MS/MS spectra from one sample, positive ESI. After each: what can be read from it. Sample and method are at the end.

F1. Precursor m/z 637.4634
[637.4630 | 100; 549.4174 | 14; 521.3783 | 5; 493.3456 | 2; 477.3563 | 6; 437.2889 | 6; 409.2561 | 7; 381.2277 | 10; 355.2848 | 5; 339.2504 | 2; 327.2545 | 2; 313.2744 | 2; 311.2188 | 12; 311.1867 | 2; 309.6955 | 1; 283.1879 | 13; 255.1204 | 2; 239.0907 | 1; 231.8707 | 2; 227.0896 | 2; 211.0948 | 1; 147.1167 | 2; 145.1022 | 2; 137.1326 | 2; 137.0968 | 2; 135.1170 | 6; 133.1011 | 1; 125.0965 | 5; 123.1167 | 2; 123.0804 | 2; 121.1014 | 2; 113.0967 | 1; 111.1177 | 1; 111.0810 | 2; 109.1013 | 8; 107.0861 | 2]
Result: Fragments with one fitting formula: 147.1167 C11H15+, 137.1326 C10H17+, 135.1170 C10H15+, 133.1011 C10H13+, 125.0965 C8H13O+, 123.1167 C9H15+, 123.0804 C8H11O+, 109.1013 C8H13+. Observed at 461 s.

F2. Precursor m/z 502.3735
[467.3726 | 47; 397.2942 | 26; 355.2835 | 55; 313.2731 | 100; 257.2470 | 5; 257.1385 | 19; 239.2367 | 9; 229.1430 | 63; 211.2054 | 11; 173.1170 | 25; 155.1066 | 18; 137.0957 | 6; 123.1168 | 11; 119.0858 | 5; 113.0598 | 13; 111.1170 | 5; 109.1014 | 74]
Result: Fragments with one fitting formula: 173.1170 C9H17O3+, 155.1066 C9H15O2+, 137.0957 C9H13O+, 123.1168 C9H15+, 113.0598 C6H9O2+, 109.1014 C8H13+. Observed at 451 s.

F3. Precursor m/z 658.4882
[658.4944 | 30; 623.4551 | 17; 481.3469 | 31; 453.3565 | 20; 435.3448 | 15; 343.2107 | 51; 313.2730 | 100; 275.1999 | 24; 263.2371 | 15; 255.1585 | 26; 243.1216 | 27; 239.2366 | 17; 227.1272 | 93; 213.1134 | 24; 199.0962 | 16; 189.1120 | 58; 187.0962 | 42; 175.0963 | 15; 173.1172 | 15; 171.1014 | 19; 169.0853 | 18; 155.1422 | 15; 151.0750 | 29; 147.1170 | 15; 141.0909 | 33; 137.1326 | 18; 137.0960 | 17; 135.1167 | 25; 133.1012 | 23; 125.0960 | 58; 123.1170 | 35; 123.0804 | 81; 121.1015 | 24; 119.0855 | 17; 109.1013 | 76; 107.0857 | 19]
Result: Fragments with one fitting formula: 173.1172 C9H17O3+, 171.1014 C9H15O3+, 147.1170 C11H15+, 141.0909 C8H13O2+, 137.1326 C10H17+, 137.0960 C9H13O+, 135.1167 C10H15+, 133.1012 C10H13+, 125.0960 C8H13O+, 123.1170 C9H15+, 123.0804 C8H11O+, 119.0855 C9H11+, 109.1013 C8H13+, 107.0857 C8H11+. Observed at 454 s.

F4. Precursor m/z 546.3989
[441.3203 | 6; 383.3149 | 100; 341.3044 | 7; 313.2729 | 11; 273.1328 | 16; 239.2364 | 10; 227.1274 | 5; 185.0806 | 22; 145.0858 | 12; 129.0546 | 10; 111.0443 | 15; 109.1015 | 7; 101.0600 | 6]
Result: Fragments with one fitting formula: 145.0858 C7H13O3+, 129.0546 C6H9O3+, 111.0443 C6H7O2+, 109.1015 C8H13+, 101.0600 C5H9O2+. Observed at 451 s.

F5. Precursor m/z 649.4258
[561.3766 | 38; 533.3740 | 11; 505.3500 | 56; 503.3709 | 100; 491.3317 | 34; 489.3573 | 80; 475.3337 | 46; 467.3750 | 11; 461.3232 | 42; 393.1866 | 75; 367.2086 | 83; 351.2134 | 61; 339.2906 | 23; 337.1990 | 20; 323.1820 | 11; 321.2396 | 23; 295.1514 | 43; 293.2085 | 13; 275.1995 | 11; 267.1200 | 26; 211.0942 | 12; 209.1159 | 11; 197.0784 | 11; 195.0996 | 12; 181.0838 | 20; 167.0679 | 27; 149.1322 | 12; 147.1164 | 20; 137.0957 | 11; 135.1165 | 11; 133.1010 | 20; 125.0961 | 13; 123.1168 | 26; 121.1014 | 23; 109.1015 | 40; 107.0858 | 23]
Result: Fragments with one fitting formula: 149.1322 C11H17+, 147.1164 C11H15+, 137.0957 C9H13O+, 135.1165 C10H15+, 133.1010 C10H13+, 125.0961 C8H13O+, 123.1168 C9H15+, 109.1015 C8H13+, 107.0858 C8H11+. Observed at 456 s.

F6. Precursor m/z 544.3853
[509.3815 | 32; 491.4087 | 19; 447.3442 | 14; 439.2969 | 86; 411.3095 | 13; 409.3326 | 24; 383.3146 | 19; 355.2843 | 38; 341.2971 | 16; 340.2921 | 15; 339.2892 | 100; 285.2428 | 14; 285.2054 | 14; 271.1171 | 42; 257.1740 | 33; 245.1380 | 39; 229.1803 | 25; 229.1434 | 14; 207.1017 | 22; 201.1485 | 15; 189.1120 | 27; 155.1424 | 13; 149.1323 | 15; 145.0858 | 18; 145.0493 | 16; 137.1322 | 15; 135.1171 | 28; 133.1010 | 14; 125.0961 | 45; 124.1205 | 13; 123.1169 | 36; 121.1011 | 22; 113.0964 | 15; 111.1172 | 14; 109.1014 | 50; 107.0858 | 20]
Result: Fragments with one fitting formula: 149.1323 C11H17+, 145.0858 C7H13O3+, 145.0493 C6H9O4+, 137.1322 C10H17+, 135.1171 C10H15+, 133.1010 C10H13+, 125.0961 C8H13O+, 123.1169 C9H15+, 113.0964 C7H13O+, 111.1172 C8H15+, 109.1014 C8H13+, 107.0858 C8H11+. Observed at 459 s.

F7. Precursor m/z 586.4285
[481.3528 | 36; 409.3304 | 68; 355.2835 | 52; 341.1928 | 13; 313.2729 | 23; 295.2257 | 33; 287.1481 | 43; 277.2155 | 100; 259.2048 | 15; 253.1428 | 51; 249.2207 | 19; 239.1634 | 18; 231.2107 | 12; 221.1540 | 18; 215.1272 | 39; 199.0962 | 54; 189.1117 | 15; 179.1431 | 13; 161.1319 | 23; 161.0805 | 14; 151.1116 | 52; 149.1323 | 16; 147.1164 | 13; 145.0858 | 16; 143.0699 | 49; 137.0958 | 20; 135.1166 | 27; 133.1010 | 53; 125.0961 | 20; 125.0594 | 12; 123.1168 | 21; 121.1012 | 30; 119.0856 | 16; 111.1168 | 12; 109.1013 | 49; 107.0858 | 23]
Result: Fragments with one fitting formula: 161.1319 C12H17+, 151.1116 C10H15O+, 149.1323 C11H17+, 147.1164 C11H15+, 145.0858 C7H13O3+, 143.0699 C7H11O3+, 137.0958 C9H13O+, 135.1166 C10H15+, 133.1010 C10H13+, 125.0961 C8H13O+, 125.0594 C7H9O2+, 123.1168 C9H15+, 119.0856 C9H11+, 111.1168 C8H15+, 109.1013 C8H13+, 107.0858 C8H11+. Observed at 461 s.

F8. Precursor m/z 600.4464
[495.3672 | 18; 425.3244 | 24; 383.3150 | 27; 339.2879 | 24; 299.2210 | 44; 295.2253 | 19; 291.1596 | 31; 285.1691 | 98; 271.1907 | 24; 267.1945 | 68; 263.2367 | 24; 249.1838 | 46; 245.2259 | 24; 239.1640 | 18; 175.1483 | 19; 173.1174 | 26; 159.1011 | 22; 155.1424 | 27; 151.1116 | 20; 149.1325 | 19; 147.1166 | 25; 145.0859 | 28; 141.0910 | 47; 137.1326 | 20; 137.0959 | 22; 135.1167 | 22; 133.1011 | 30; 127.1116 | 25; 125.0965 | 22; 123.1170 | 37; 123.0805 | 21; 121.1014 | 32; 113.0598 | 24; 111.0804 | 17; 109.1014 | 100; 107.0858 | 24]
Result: Fragments with one fitting formula: 173.1174 C9H17O3+, 159.1011 C8H15O3+, 151.1116 C10H15O+, 149.1325 C11H17+, 147.1166 C11H15+, 145.0859 C7H13O3+, 141.0910 C8H13O2+, 137.1326 C10H17+, 137.0959 C9H13O+, 135.1167 C10H15+, 133.1011 C10H13+, 127.1116 C8H15O+, 125.0965 C8H13O+, 123.1170 C9H15+, 123.0805 C8H11O+, 113.0598 C6H9O2+, 111.0804 C7H11O+, 109.1014 C8H13+, 107.0858 C8H11+. Observed at 453 s.

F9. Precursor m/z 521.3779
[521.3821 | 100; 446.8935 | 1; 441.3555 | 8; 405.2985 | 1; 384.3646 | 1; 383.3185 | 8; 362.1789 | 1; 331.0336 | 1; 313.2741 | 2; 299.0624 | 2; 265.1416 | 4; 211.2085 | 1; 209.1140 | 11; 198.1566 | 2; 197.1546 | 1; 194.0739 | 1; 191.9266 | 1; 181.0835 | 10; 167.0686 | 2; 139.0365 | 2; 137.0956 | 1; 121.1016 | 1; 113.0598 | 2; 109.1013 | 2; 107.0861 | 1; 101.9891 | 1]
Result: Fragments with one fitting formula: 137.0956 C9H13O+, 113.0598 C6H9O2+, 109.1013 C8H13+. Observed at 463 s.

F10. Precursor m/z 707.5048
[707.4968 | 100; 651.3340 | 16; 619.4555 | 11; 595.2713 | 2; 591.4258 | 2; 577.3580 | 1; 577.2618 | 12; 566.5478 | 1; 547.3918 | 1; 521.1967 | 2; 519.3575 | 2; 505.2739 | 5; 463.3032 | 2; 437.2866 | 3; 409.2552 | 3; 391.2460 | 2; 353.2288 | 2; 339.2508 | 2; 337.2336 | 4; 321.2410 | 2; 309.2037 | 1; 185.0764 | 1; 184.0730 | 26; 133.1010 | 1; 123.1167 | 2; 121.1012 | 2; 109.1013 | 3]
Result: Fragments with one fitting formula: 123.1167 C9H15+, 109.1013 C8H13+. Observed at 456 s.

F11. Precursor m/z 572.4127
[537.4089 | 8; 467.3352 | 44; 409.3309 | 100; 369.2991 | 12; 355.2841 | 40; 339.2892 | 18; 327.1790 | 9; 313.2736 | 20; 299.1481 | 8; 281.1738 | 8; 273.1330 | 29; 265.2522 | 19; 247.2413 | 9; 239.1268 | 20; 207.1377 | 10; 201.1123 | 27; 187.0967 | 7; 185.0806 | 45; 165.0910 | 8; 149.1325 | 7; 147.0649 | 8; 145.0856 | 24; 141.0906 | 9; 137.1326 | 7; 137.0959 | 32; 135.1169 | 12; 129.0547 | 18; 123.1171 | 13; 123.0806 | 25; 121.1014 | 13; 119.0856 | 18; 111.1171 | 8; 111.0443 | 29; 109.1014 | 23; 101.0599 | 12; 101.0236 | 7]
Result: Fragments with one fitting formula: 165.0910 C10H13O2+, 149.1325 C11H17+, 145.0856 C7H13O3+, 141.0906 C8H13O2+, 137.1326 C10H17+, 137.0959 C9H13O+, 135.1169 C10H15+, 129.0547 C6H9O3+, 123.1171 C9H15+, 123.0806 C8H11O+, 119.0856 C9H11+, 111.1171 C8H15+, 111.0443 C6H7O2+, 109.1014 C8H13+, 101.0599 C5H9O2+, 101.0236 C4H5O3+. Observed at 456 s.

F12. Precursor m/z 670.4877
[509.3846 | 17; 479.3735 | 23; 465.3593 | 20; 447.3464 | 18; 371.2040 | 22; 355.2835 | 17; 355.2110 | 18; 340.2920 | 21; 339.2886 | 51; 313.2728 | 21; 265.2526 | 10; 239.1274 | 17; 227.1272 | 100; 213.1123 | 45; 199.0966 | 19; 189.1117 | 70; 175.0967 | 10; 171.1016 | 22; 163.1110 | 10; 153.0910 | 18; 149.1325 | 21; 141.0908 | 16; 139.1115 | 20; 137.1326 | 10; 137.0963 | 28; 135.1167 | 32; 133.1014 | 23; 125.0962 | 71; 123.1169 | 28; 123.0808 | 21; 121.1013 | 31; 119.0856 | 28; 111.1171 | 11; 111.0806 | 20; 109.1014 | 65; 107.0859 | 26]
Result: Fragments with one fitting formula: 171.1016 C9H15O3+, 153.0910 C9H13O2+, 149.1325 C11H17+, 141.0908 C8H13O2+, 139.1115 C9H15O+, 137.1326 C10H17+, 137.0963 C9H13O+, 135.1167 C10H15+, 133.1014 C10H13+, 125.0962 C8H13O+, 123.1169 C9H15+, 123.0808 C8H11O+, 119.0856 C9H11+, 111.1171 C8H15+, 111.0806 C7H11O+, 109.1014 C8H13+, 107.0859 C8H11+. Observed at 460 s.

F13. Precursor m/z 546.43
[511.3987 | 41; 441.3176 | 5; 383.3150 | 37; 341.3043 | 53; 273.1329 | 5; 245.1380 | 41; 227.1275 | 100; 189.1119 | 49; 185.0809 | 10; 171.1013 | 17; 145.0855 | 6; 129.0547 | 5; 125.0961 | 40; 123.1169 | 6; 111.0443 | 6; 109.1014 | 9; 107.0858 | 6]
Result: Fragments with one fitting formula: 171.1013 C9H15O3+, 145.0855 C7H13O3+, 125.0961 C8H13O+, 123.1169 C9H15+, 111.0443 C6H7O2+, 109.1014 C8H13+, 107.0858 C8H11+. Observed at 455 s.

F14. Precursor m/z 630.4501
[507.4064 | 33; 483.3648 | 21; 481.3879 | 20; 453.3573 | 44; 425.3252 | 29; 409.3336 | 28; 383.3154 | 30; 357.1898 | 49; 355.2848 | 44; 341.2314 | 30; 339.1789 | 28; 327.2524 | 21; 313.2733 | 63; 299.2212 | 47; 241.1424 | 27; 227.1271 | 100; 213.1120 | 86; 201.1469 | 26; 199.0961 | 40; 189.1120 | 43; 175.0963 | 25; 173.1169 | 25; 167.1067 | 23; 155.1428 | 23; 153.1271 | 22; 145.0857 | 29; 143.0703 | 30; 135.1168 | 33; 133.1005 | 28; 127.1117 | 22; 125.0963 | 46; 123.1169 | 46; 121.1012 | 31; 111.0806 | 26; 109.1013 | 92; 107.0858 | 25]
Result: Fragments with one fitting formula: 173.1169 C9H17O3+, 167.1067 C10H15O2+, 155.1428 C10H19O+, 153.1271 C10H17O+, 145.0857 C7H13O3+, 143.0703 C7H11O3+, 135.1168 C10H15+, 127.1117 C8H15O+, 125.0963 C8H13O+, 123.1169 C9H15+, 111.0806 C7H11O+, 109.1013 C8H13+, 107.0858 C8H11+. Observed at 453 s.

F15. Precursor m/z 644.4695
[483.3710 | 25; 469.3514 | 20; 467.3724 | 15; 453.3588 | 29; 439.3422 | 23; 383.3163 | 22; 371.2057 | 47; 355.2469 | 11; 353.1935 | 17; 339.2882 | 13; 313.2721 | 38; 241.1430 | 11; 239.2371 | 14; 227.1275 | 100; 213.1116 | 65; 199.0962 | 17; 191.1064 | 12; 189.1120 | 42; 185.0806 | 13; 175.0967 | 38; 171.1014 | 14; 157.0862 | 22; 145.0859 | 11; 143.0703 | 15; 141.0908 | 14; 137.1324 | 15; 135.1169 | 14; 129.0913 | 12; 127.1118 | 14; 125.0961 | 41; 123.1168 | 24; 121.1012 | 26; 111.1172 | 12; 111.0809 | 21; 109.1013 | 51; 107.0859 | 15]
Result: Fragments with one fitting formula: 171.1014 C9H15O3+, 157.0862 C8H13O3+, 145.0859 C7H13O3+, 143.0703 C7H11O3+, 141.0908 C8H13O2+, 137.1324 C10H17+, 135.1169 C10H15+, 129.0913 C7H13O2+, 127.1118 C8H15O+, 125.0961 C8H13O+, 123.1168 C9H15+, 111.1172 C8H15+, 111.0809 C7H11O+, 109.1013 C8H13+, 107.0859 C8H11+. Observed at 459 s.

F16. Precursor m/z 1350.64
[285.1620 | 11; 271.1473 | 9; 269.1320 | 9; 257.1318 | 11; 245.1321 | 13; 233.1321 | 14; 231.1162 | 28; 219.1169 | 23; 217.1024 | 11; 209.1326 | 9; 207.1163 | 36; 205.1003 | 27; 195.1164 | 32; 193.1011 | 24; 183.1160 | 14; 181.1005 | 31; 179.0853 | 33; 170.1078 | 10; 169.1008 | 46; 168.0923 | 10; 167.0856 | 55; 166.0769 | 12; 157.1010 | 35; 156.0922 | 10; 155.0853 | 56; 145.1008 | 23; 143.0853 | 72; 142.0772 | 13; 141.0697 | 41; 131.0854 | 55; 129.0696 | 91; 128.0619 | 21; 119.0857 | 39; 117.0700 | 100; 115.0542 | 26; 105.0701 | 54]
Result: Fragments with one fitting formula: 169.1008 C13H13+, 157.1010 C12H13+, 155.0853 C12H11+, 145.1008 C11H13+, 143.0853 C11H11+, 141.0697 C11H9+, 131.0854 C10H11+, 129.0696 C10H9+, 119.0857 C9H11+, 117.0700 C9H9+, 115.0542 C9H7+, 105.0701 C8H9+. Observed at 458 s.

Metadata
Organisms in the study include: Homo sapiens, Felis catus
Instrument: qExactive
Method: C18 reversed phase, positive mode, QExactive, data-dependent MS/MS
Extract: 70% methanol swab extract
Data set: Fermentation Festival Samples GNPS
Keywords: Fermentation
